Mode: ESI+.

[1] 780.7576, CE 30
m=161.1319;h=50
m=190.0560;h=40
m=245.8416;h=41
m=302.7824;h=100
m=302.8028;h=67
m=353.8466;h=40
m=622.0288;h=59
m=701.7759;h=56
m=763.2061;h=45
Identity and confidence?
Best ion formula, uncertain: C53H98NO2+. A better scan would help confirm this. Some main peaks are unassigned, so the spectrum may be mixed. Observed at 24.0 min.

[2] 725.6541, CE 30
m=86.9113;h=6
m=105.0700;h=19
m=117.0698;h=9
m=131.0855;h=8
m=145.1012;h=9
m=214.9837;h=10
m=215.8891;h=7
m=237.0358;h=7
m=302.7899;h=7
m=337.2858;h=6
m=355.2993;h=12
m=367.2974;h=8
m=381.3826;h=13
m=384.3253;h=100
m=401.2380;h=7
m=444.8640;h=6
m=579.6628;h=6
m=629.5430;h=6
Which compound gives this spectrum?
No formula scored well. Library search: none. The spectrum may be mixed. Observed at 24.0 min.

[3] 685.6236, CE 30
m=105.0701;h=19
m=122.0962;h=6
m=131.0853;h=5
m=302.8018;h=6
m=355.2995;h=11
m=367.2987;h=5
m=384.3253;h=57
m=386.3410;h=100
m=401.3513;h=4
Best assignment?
Best ion formula, uncertain: C44H81N2O3+. Observed at 24.0 min.

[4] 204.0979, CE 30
m=60.0323;h=8
m=72.0448;h=11 (C3H6NO+)
m=73.0289;h=14 (C3H5O2+)
m=90.0553;h=15 (C3H8NO2+)
m=103.8587;h=7
m=108.0593;h=7
m=127.0752;h=8
m=132.0763;h=8 (C4H10N3O2+)
m=136.8693;h=8
m=137.0593;h=15 (C6H7N3O+•)
m=139.0930;h=7
m=144.1016;h=10
m=151.0042;h=8
m=151.0748;h=8 (C7H9N3O+•)
m=159.9157;h=8
m=169.0855;h=12 (C7H11N3O2+•)
m=187.0961;h=24
m=204.0975;h=100 (C7H14N3O4+ precursor)
Best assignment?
Best ion formula, uncertain: C7H14N3O4+. The call may need more than this one scan. The spectrum may be mixed. Observed at 24.0 min.

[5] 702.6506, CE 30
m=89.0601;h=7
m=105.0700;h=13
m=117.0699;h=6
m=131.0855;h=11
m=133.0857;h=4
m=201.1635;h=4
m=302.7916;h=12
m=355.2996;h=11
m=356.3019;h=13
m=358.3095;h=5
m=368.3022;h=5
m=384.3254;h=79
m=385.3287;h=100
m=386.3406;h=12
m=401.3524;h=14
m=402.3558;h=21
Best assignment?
No formula scored well. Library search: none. The spectrum may be mixed. Observed at 24.0 min.

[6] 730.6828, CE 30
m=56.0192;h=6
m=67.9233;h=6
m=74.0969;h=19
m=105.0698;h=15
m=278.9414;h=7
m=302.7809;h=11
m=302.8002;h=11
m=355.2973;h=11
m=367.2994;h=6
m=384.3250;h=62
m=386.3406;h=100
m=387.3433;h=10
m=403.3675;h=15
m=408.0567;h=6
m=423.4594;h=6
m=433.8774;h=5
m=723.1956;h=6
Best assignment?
Candidate ion formulas, none certain: C44H93NO4P+, score 0.44. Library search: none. Observed at 24.0 min.

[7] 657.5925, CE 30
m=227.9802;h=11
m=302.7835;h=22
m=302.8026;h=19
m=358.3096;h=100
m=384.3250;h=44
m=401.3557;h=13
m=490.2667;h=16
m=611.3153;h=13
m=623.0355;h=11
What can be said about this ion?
Candidate ion formulas, none certain: C40H82O4P+, score 0.08. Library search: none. Observed at 24.0 min.

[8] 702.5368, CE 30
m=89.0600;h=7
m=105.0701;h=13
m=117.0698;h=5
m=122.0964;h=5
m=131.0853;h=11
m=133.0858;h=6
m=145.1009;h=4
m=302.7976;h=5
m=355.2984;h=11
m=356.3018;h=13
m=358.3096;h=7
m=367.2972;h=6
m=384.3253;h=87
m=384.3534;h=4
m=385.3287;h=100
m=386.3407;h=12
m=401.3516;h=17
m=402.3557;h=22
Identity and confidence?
No formula scored well. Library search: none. The spectrum may be mixed. Observed at 24.0 min.

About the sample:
Acquired on: Thermo Q Exactive HF-X Orbitrap
Study design: Hep3B liver cells expressing wild type or I148M mutant PNPLA3 were grown with or without oleic acid to study effects on the cellular lipidome. The design crosses genotype with oleic acid supplementation, with three biological replicates and technical injections each.
Preparation in this study: Cells treated 24 h, MTBE/methanol lipid extraction with SPLASH LIPIDOMIX internal standard; reversed phase C30 LC, Q Exactive HF-X, polarity switching, MS 200-1400 m/z.
Run type: pooled QC
Method: data-dependent MS2, positive mode
This injection: chromatography: Reversed phase; Thermo Accucore C30 (150 x 2.1mm,2.6um); material: Hep3B Cells
Study: Hep3B PNPLA3 wild type and PNPLA3(I148M) lipidomics
Accession: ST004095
